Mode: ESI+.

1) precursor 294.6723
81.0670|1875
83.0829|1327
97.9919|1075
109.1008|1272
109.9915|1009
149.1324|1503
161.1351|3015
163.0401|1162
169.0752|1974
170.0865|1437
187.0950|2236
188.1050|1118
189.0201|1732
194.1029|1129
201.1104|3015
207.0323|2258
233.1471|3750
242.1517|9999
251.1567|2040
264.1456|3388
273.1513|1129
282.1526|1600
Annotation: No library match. No confident formula. Eluted at 288 s.

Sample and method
Acquired on: maXis
Run type: standard
Method: maXis Q-ToF LC-MS/MS
Material: synthetic conjugated bile acid mixture (bile acids CA, CDCA, DCA, HDCA, UDCA, muricholic acids with amino acids)
Title: Synthetic Conjugated Bile Acid Mixtures qtof
